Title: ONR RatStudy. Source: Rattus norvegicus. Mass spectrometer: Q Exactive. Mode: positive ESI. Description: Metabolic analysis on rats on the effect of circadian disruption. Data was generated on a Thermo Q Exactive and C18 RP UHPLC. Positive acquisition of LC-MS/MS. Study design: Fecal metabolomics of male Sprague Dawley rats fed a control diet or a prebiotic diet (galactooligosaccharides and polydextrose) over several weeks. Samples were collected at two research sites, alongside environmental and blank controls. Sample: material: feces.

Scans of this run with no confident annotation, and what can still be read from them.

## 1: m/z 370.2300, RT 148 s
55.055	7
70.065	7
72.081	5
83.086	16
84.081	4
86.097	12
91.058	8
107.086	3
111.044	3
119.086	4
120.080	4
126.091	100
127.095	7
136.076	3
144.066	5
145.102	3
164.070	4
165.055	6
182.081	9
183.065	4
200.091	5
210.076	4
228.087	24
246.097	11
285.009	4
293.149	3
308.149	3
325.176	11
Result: Small ions: 86.097 C5H12N+, 83.086 C6H11+, 72.081 C4H10N+, 70.065 C4H8N+, 55.055 C4H7+.

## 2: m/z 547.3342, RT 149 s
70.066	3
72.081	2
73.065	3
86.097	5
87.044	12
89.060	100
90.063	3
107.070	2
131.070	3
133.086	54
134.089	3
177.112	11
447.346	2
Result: [M+H]+ of C24H50O13, probably dodecaethylene glycol, OCCOCCOCCOCCOCCOCCOCCOCCOCCOCCOCCOCCO. Class: Organooxygen compounds. (p = 0.83).
Structure candidates for C24H50O13 [M+H]+, most likely first: dodecaethylene glycol, OCCOCCOCCOCCOCCOCCOCCOCCOCCOCCOCCOCCO: 0.83 | something else: 0.17
Peak formulas, by exact mass: m/z 87.044 C4H7O2+ | m/z 89.060 C4H9O2+ (*CCOCCO) | m/z 133.086 C6H13O3+ (*CCOCCOCCO) | m/z 177.112 C8H17O4+ (*CCOCCOCCOCCO)

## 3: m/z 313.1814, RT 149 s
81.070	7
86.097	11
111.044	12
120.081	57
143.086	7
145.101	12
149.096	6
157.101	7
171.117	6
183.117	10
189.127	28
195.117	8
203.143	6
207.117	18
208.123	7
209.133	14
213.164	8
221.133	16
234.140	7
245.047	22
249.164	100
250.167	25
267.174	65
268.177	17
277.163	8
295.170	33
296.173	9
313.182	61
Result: Losses from the precursor: H2O to 295.170. Small ions: 171.117 C13H15+, 157.101 C12H13+, 145.101 C11H13+, 143.086 C11H11+, 86.097 C5H12N+, 81.070 C6H9+.

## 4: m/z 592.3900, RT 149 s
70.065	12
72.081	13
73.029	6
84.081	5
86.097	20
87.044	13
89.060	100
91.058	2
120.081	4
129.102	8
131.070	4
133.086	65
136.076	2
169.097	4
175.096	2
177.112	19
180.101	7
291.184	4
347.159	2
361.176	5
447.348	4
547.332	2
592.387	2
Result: Likely formula C26H54O13 ([M+NH4]+, ion C26H58NO13+). (p = 0.78).
Structure candidates for C26H54O13 [M+NH4]+, most likely first: CCOCCOCCOCCOCCOCCOCCOCCOCCOCCOCCOCCOCCO: 0.16 | OCCOCCOCCOCCOCCOCCCCOCCOCCOCCOCCOCCOCCO: 0.09 | something else: 0.75
Peak formulas, by exact mass: m/z 73.029 C3H5O2+ | m/z 87.044 C4H7O2+ | m/z 89.060 C4H9O2+ | m/z 131.070 C6H11O3+ | m/z 133.086 C6H13O3+ | m/z 177.112 C8H17O4+ | m/z 180.101 C10H14NO2+ | m/z 592.387 precursor

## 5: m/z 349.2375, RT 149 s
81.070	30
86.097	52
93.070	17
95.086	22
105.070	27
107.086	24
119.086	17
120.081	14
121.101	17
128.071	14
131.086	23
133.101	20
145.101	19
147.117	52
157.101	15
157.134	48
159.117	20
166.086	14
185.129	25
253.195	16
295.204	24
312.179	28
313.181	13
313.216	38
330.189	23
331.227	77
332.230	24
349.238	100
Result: Losses from the precursor: H2O to 331.227, 2 H2O to 313.216. Small ions: 159.117 C12H15+, 157.101 C12H13+, 147.117 C11H15+, 145.101 C11H13+, 133.101 C10H13+, 131.086 C10H11+, 121.101 C9H13+, 120.081 C8H10N+, 119.086 C9H11+, 107.086 C8H11+, 105.070 C8H9+, 95.086 C7H11+, 93.070 C7H9+, 86.097 C5H12N+, 81.070 C6H9+. Possible markers: 120.081 (phenylalanine immonium), 86.097 (leucine or isoleucine immonium).

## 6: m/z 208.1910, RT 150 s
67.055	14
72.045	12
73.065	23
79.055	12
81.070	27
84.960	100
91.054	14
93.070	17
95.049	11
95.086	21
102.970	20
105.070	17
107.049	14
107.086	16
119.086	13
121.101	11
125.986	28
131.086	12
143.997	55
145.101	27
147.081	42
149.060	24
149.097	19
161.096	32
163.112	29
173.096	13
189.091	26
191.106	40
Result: Best ion formula, uncertain: C10H26NO3+. The call may need more than this one scan. Much of the strong signal is not assigned to this ion.

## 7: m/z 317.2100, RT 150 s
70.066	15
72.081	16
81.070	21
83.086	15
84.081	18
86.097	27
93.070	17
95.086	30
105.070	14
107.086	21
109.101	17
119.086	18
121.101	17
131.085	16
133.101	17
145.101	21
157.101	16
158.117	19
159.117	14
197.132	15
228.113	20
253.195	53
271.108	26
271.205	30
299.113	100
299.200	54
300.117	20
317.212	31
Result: Losses from the precursor: H2O to 299.200, CH2O2 to 271.205, CH2O2 + H2O to 253.195. Small ions: 159.117 C12H15+, 157.101 C12H13+, 145.101 C11H13+, 133.101 C10H13+, 131.085 C10H11+, 121.101 C9H13+, 119.086 C9H11+, 109.101 C8H13+, 107.086 C8H11+, 105.070 C8H9+, 95.086 C7H11+, 93.070 C7H9+, 86.097 C5H12N+, 84.081 C5H10N+, 83.086 C6H11+, 81.070 C6H9+, 72.081 C4H10N+, 70.066 C4H8N+. Possible markers: 86.097 (leucine or isoleucine immonium), 84.081 (lysine or pipecolate immonium), 70.066 (proline immonium).

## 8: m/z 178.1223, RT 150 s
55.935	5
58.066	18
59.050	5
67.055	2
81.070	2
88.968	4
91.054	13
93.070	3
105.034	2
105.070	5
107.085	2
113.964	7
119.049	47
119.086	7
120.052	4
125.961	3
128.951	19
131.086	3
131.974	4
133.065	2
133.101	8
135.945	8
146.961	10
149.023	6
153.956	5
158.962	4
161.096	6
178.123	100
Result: Tentatively trimethyl(phenacyl)azanium, C[N+](C)(C)CC(=O)c1ccccc1 (C11H16NO, [M]+). (p = 0.59).
Structure candidates for C11H16NO [M]+, most likely first: trimethyl(phenacyl)azanium, C[N+](C)(C)CC(=O)c1ccccc1: 0.59 | something else: 0.41
Peak formulas, by exact mass: m/z 58.066 C3H8N+ | m/z 59.050 C3H7O+ | m/z 67.055 C5H7+ | m/z 81.070 C6H9+ loss of C5H7NO | m/z 91.054 C7H7+ loss of C4H9NO | m/z 93.070 C7H9+ loss of C4H7NO | m/z 105.034 C7H5O+ loss of C4H11N | m/z 105.070 C8H9+ loss of C3H7NO | m/z 107.085 C8H11+ loss of C3H5NO | m/z 119.049 C8H7O+ loss of C3H9N | m/z 119.086 C9H11+ loss of C2H5NO | m/z 131.086 C10H11+ loss of CH5NO | m/z 133.065 C9H9O+ loss of C2H7N | m/z 133.101 C10H13+ loss of CH3NO | m/z 161.096 C11H13O+ loss of NH3 | m/z 178.123 precursor

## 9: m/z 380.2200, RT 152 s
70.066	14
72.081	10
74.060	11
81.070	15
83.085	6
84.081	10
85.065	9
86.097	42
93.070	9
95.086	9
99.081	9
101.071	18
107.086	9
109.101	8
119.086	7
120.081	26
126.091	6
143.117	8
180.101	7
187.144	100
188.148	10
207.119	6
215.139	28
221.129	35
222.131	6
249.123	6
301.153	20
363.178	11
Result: Tentatively Thr-Ile-Phe, CCC(C)C(NC(=O)C(N)C(C)O)C(=O)NC(Cc1ccccc1)C(=O)O or a related isomer (C19H29N3O5, [M+H]+). (p = 0.52).
Peak formulas, by exact mass: m/z 70.066 C4H8N+ | m/z 72.081 C4H10N+ | m/z 74.060 C3H8NO+ | m/z 81.070 C6H9+ | m/z 83.085 C6H11+ | m/z 84.081 C5H10N+ | m/z 85.065 C5H9O+ | m/z 86.097 C5H12N+ | m/z 93.070 C7H9+ | m/z 95.086 C7H11+ | m/z 99.081 C6H11O+ | m/z 101.071 C4H9N2O+ | m/z 107.086 C8H11+ | m/z 109.101 C8H13+ | m/z 119.086 C9H11+ | m/z 120.081 C8H10N+ | m/z 126.091 C7H12NO+ | m/z 143.117 C7H15N2O+ | m/z 180.101 C10H14NO2+ | m/z 187.144 C9H19N2O2+ | m/z 215.139 C10H19N2O3+ | m/z 221.129 C12H17N2O2+ | m/z 249.123 C13H17N2O3+ | m/z 301.153 C17H21N2O3+ loss of C2H9NO2

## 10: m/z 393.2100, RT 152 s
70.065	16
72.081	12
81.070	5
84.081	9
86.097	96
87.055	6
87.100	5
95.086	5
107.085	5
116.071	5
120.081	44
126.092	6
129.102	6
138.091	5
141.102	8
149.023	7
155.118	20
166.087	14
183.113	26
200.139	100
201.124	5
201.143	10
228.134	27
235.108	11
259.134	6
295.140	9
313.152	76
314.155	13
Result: Likely formula C19H28N4O5 ([M+H]+, ion C19H29N4O5+). (p = 0.98).
Structure candidates for C19H28N4O5 [M+H]+, most likely first: Asn-Leu-Phe, CC(C)CC(NC(=O)C(N)CC(N)=O)C(=O)NC(Cc1ccccc1)C(=O)O: 0.12 | Asn-Ile-Phe, CCC(C)C(NC(=O)C(N)CC(N)=O)C(=O)NC(Cc1ccccc1)C(=O)O: 0.03 | something else: 0.85
Peak formulas, by exact mass: m/z 70.065 C4H8N+ | m/z 72.081 C4H10N+ | m/z 81.070 C6H9+ | m/z 84.081 C5H10N+ | m/z 86.097 C5H12N+ | m/z 87.055 C3H7N2O+ | m/z 95.086 C7H11+ | m/z 107.085 C8H11+ | m/z 116.071 C5H10NO2+ | m/z 120.081 C8H10N+ | m/z 126.092 C7H12NO+ | m/z 129.102 C6H13N2O+ | m/z 138.091 C8H12NO+ | m/z 141.102 C7H13N2O+ | m/z 149.023 C8H5O3+ | m/z 155.118 C8H15N2O+ | m/z 166.087 C9H12NO2+ | m/z 183.113 C9H15N2O2+ | m/z 200.139 C9H18N3O2+ | m/z 201.124 C9H17N2O3+ | m/z 228.134 C10H18N3O3+ | m/z 235.108 C12H15N2O3+ | m/z 259.134 C16H19O3+ | m/z 295.140 C13H19N4O4+ loss of C6H10O | m/z 313.152 C13H21N4O5+ loss of C6H8

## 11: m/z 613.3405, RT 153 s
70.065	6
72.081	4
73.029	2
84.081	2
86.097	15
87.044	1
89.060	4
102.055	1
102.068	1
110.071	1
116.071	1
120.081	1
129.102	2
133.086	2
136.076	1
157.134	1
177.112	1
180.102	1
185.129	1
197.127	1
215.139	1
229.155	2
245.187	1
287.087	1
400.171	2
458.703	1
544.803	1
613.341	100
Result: Small ions: 157.134 C8H17N2O+, 129.102 C6H13N2O+, 120.081 C8H10N+, 116.071 C5H10NO2+, 102.055 C4H8NO2+, 89.060 C4H9O2+, 86.097 C5H12N+, 84.081 C5H10N+, 73.029 C3H5O2+, 72.081 C4H10N+, 70.065 C4H8N+. Possible markers: 89.060 (polyethylene glycol unit), 86.097 (leucine or isoleucine immonium), 70.065 (proline immonium).

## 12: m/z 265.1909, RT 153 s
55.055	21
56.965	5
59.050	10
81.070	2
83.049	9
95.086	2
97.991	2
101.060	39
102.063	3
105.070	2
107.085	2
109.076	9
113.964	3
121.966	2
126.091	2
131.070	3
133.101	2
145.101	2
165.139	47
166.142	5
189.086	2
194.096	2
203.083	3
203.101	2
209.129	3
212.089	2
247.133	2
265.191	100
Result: Best ion formula, uncertain: C15H25N2O2+. (p = 0.63).
Peak formulas, by exact mass: m/z 55.055 C4H7+ | m/z 59.050 C3H7O+ | m/z 83.049 C5H7O+ | m/z 101.060 C5H9O2+ | m/z 109.076 C6H9N2+ | m/z 165.139 C10H17N2+ | m/z 209.129 C11H17N2O2+ loss of C4H8 | m/z 265.191 precursor

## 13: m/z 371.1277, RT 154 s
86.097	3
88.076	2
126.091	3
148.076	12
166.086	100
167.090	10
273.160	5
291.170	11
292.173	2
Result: Losses from the precursor: SO3 to 291.170. Candidate ion formulas, none certain: C16H23N2O6S+, score 0.32.

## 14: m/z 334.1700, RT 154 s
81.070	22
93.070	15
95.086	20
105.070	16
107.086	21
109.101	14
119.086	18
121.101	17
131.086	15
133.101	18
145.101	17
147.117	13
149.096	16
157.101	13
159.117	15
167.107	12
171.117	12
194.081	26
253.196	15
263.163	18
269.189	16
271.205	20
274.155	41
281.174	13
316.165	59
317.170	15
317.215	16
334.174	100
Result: Small ions: 171.117 C13H15+, 159.117 C12H15+, 157.101 C12H13+, 145.101 C11H13+, 133.101 C10H13+, 131.086 C10H11+, 121.101 C9H13+, 119.086 C9H11+, 109.101 C8H13+, 107.086 C8H11+, 105.070 C8H9+, 95.086 C7H11+, 93.070 C7H9+, 81.070 C6H9+.

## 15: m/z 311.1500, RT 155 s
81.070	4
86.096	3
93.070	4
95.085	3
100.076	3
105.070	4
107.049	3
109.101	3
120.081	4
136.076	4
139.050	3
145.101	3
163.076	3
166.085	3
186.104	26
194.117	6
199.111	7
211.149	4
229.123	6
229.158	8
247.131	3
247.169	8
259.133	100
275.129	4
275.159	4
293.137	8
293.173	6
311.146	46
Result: Best ion formula, uncertain: C16H23O6+. A better scan would help confirm this.

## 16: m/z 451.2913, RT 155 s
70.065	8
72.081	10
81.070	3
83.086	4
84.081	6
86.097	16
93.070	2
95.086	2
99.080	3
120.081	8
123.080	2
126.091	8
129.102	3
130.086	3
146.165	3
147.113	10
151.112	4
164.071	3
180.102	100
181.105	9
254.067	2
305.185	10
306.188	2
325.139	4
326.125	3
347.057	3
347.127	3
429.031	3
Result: Small ions: 147.113 C6H15N2O2+, 120.081 C8H10N+, 86.097 C5H12N+, 84.081 C5H10N+, 72.081 C4H10N+, 70.065 C4H8N+. Possible markers: 86.097 (leucine or isoleucine immonium). Candidate ion formulas, none certain: C23H39N4O5+, score 0.12.

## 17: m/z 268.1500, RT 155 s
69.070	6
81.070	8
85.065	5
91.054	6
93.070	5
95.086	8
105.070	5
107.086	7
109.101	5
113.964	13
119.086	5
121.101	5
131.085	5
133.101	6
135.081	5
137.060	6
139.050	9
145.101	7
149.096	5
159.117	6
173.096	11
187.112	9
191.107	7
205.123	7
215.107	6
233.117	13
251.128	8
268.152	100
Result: Best ion formula, uncertain: C12H23NNaO4+. This ion alone may not settle the call. (p = 0.75).
Peak formulas, by exact mass: m/z 69.070 C5H9+ | m/z 81.070 C6H9+ | m/z 85.065 C5H9O+ | m/z 91.054 C7H7+ | m/z 93.070 C7H9+ | m/z 95.086 C7H11+ | m/z 105.070 C8H9+ | m/z 107.086 C8H11+ | m/z 109.101 C8H13+ | m/z 119.086 C9H11+ | m/z 121.101 C9H13+ | m/z 131.085 C10H11+ | m/z 133.101 C10H13+ | m/z 135.081 C9H11O+ | m/z 137.060 C8H9O2+ | m/z 145.101 C11H13+ | m/z 149.096 C10H13O+ | m/z 173.096 C12H13O+ loss of H10NNaO3 | m/z 191.107 C12H15O2+ loss of H8NNaO2 | m/z 268.152 precursor

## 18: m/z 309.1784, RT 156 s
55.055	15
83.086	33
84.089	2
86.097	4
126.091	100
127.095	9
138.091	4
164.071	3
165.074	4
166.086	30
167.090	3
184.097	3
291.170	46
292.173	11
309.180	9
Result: Small ions: 83.086 C6H11+, 55.055 C4H7+. Candidate ion formulas, none certain: C14H26N2NaO4+, score 0.34.

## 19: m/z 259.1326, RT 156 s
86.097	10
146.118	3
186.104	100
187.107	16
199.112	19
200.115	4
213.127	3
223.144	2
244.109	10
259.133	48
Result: Likely formula C16H18O3 ([M+H]+, ion C16H19O3+). (p = 0.81).
Peak formulas, by exact mass: m/z 186.104 C13H14O+• | m/z 199.112 C14H15O+ loss of C2H4O2 | m/z 244.109 C15H16O3+• | m/z 259.133 precursor
